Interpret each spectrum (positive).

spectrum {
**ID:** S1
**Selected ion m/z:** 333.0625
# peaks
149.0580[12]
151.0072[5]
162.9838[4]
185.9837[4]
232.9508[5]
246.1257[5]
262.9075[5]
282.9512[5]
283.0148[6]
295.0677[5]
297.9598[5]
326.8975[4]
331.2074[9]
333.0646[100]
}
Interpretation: The ion is C12H14N4NaO4S+. Another ion of the same compound would help confirm this. Retention time: 199 s.

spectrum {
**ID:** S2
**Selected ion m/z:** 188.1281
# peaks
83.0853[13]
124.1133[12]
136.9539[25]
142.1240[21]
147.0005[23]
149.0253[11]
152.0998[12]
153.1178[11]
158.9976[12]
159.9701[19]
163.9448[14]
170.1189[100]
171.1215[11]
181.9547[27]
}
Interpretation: The ion is C9H18NO3+. Retention time: 130 s.

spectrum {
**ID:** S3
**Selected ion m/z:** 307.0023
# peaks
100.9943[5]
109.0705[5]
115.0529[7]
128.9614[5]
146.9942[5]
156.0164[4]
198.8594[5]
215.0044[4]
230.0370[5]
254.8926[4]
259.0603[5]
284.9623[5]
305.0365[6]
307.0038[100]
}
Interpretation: The ion is C10H9ClN4NaO2S+. Another ion of the same compound would help confirm this. Retention time: 148 s.

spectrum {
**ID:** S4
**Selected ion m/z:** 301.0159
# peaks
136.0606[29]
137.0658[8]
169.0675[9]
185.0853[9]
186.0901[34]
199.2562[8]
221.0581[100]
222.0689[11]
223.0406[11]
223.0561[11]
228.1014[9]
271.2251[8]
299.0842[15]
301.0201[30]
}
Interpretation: Mass differences fit SO3 to 221.0581. Retention time: 75 s.

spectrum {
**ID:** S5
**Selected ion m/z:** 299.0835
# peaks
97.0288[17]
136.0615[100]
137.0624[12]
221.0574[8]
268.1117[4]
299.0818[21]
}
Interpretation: Low-mass fragments fit 97.0288 C5H5O2+. Retention time: 79 s.

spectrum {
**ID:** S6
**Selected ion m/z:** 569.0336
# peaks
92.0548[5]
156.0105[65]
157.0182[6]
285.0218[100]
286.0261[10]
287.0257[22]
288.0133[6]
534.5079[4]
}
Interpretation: Tentative composition C20H19Cl2N8O4S2+. A better scan would help confirm this. (p = 0.81). Retention time: 148 s.

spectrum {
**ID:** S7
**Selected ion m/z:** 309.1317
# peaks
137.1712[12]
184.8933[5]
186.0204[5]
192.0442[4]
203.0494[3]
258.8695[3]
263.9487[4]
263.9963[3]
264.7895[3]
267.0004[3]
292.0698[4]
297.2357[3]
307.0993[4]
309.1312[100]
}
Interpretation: Tentative composition C14H22NaO6+. Another ion of the same compound would help confirm this. Retention time: 303 s.

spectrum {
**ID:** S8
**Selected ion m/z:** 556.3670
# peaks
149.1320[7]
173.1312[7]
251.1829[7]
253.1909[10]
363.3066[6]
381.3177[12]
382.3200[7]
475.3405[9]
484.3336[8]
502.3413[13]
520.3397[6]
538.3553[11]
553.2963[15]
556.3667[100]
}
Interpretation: Tentative composition C30H54NO6S+. Retention time: 295 s.

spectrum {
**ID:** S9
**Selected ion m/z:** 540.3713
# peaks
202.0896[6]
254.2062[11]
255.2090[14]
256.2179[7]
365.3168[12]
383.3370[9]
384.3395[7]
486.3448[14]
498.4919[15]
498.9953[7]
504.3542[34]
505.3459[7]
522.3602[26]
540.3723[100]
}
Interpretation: Mass differences fit H2O to 522.3602. Retention time: 334 s.

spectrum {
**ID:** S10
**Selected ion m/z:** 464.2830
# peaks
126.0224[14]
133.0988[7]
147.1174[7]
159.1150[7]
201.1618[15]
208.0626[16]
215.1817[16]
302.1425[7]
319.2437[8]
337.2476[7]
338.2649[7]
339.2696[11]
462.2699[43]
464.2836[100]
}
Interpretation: The ion is C26H42NO4S+. Retention time: 249 s.

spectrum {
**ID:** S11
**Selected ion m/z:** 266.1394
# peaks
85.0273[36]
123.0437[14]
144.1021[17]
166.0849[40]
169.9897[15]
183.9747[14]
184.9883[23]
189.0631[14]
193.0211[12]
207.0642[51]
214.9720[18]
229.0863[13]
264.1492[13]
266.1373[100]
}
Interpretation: Tentative composition C14H20NO4+. Retention time: 114 s.

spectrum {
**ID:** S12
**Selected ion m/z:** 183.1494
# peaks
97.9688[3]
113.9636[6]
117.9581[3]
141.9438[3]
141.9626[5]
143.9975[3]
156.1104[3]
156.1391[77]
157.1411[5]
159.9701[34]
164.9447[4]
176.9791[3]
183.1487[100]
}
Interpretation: C10H19N2O+; most likely C10H18N2O as [M+H]+. No structure assigned. A better scan would help confirm this. (p = 0.90). Retention time: 182 s.
Fragment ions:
- m/z 156.1391 C9H18NO+ (loss of HCN)
- m/z 183.1487 C10H19N2O+ precursor

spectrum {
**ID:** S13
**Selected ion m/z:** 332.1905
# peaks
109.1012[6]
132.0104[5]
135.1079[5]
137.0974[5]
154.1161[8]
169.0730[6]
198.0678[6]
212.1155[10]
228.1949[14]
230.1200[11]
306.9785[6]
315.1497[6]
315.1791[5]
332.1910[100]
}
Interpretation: Low-mass fragments fit 109.1012 C8H13+. Retention time: 281 s.

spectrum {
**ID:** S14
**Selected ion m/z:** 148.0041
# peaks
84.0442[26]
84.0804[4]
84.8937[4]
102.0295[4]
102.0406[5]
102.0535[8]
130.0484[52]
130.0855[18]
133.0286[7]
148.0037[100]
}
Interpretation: Tentative composition C2H7NNaO3S+. Retention time: 17 s.

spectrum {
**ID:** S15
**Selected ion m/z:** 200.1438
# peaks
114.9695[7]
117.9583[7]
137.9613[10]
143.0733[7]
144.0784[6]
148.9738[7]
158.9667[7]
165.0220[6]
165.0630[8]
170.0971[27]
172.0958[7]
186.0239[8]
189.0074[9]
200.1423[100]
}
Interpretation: Tentative composition C14H18N+. Retention time: 174 s.

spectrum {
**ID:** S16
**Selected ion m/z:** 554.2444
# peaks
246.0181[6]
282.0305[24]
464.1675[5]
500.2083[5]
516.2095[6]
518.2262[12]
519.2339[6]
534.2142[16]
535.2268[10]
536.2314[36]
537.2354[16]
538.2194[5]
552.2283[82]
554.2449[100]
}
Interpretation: Tentative formulas, best first: C23H40NO14+ (score 0.87, explains 58%). Top candidate: [M+H]+ of C23H39NO14. If C23H40NO14+: fragment formulas: 536.2314 C23H38NO13+, 282.0305 C4H12NO13+. Retention time: 222 s.

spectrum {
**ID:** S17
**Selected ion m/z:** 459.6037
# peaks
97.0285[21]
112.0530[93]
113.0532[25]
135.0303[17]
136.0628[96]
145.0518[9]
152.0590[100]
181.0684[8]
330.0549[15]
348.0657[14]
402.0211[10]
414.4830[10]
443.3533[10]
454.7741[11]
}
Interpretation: Low-mass fragments fit 135.0303 C5H3N4O+, 97.0285 C5H5O2+. Retention time: 79 s.

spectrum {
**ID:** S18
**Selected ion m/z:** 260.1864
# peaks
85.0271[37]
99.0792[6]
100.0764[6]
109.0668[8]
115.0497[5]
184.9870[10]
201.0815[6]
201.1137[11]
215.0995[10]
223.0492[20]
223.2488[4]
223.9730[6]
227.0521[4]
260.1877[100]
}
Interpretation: Mass differences fit C3H9N to 201.1137. Retention time: 146 s.

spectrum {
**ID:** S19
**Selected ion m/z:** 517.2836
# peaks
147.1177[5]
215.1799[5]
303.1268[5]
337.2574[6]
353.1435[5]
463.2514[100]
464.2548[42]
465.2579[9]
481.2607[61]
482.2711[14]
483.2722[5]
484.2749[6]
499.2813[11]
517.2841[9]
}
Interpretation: Mass differences fit 2 H2O to 481.2607, 3 H2O to 463.2514. Retention time: 280 s.

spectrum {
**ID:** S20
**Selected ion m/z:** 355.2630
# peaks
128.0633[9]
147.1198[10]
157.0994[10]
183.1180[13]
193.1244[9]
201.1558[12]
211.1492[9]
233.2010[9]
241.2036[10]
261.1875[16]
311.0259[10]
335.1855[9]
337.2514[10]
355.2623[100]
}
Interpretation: Tentative composition C24H35O2+. Retention time: 317 s.

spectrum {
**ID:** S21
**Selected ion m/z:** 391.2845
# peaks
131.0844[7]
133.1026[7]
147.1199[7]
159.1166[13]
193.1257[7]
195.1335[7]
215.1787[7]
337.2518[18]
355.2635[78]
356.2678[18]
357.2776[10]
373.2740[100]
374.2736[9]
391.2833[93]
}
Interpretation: Tentatively cholic acid, CC(CCC(=O)O)C1CCC2C3C(O)CC4CC(O)CCC4(C)C3CC(O)C12C or a related isomer (C24H40O5, [M+H-H2O]+). Likely class: Steroids and steroid derivatives. (p = 0.57). Retention time: 295 s.
Candidates, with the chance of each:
- 3beta-Hydroxy-11-oxo-5beta-cholan-24-oic Acid, CC(CCC(=O)O)C1CCC2C3CCC4CC(O)CCC4(C)C3C(=O)CC12C as [M+H]+, p=6%
- cholic acid, CC(CCC(=O)O)C1CCC2C3C(O)CC4CC(O)CCC4(C)C3CC(O)C12C as [M+H-H2O]+, p=4%
- 3a,7k-chenodeoxy-cholic-acid, CC(CCC(=O)O)C1CCC2C3C(=O)CC4CC(O)CCC4(C)C3CCC12C as [M+H]+, p=4%
- other, p=86%
Fragment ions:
- m/z 159.1166 C12H15+
- m/z 215.1787 C16H23+
- m/z 337.2518 C24H33O+ (loss of 3 H2O)
- m/z 355.2635 C24H35O2+ (loss of 2 H2O)
- m/z 373.2740 C24H37O3+ (loss of H2O)
- m/z 391.2833 C24H39O4+ precursor

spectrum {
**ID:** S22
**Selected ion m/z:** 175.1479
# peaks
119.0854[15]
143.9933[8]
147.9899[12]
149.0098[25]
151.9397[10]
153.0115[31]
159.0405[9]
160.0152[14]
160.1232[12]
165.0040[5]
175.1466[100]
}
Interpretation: Mass differences fit C4H8 to 119.0854. Low-mass fragments fit 119.0854 C9H11+. Retention time: 166 s.

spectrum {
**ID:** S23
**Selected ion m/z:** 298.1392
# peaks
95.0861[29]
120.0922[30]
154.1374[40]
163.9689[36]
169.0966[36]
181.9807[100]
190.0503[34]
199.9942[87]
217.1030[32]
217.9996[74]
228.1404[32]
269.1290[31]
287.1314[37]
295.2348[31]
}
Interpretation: Mass differences fit C5H7NO3 to 169.0966. Low-mass fragments fit 95.0861 C7H11+. Retention time: 220 s.

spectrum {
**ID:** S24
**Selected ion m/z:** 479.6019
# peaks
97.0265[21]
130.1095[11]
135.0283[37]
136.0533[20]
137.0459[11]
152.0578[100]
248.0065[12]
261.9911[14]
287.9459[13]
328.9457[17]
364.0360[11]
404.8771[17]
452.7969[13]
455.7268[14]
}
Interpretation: Low-mass fragments fit 137.0459 C5H5N4O+. Retention time: 84 s.

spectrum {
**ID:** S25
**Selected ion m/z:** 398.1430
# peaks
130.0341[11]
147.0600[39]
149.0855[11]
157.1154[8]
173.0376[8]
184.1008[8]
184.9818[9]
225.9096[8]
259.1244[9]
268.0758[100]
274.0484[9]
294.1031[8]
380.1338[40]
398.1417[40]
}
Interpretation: Tentative formulas, best first: C18H23F2N3O3P+ (score 0.63, explains 76%). Top candidate: [M+H]+ of C18H22F2N3O3P. Retention time: 79 s.

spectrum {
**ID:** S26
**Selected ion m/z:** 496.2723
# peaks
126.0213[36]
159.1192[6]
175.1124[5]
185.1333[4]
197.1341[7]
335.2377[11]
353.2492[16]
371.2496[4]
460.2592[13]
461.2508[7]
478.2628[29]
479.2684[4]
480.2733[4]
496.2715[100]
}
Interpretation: C26H42NO6S+; most likely C26H41NO6S as [M+H]+. No structure assigned. Likely class: Steroids and steroid derivatives. (p = 0.86). Retention time: 230 s.
Candidates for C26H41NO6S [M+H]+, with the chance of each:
- CC(CCC(=O)NCCS(=O)(=O)O)C1CCC2C3CCC4CC(=O)CCC4(C)C3=CC(O)C12C (in silico), p=10%
- CC(CCC(=O)NCCS(=O)(=O)O)C1CCC2C3C(=O)C=C4CC(O)CCC4(C)C3CCC12C (in silico), p=4%
- CC(CCC(=O)NCCS(=O)(=O)O)C1CCC2C3=C(C(=O)CC21C)C1(C)CCC(O)CC1CC3 (in silico), p=4%
- other, p=82%
Fragment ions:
- m/z 126.0213 C2H8NO3S+
- m/z 159.1192 C9H19S+
- m/z 175.1124 C12H15O+
- m/z 185.1333 C14H17+
- m/z 335.2377 C24H31O+
- m/z 478.2628 C26H40NO5S+ (loss of H2O)
- m/z 496.2715 C26H42NO6S+ precursor

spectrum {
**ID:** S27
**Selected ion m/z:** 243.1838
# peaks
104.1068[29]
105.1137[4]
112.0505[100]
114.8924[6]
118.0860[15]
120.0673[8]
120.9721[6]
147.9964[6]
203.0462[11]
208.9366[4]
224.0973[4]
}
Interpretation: No annotation. Retention time: 17 s.

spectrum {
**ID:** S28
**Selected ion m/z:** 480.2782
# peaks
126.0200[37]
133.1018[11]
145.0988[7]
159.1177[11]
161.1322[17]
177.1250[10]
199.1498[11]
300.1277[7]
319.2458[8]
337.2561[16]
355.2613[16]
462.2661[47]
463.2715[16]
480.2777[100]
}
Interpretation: The ion is C26H42NO5S+. Retention time: 215 s.

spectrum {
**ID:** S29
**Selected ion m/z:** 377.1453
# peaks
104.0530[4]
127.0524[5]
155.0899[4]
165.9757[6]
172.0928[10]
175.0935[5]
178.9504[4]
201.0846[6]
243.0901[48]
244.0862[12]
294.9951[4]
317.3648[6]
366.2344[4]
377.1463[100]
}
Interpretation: Tentative composition C17H21N4O6+. Retention time: 121 s.

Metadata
Organism or sample type: Mus musculus
MS platform: Bruker impact HD (Q-TOF)
Sample: time: embryonic day 17.5; material: fetal intestine
Project: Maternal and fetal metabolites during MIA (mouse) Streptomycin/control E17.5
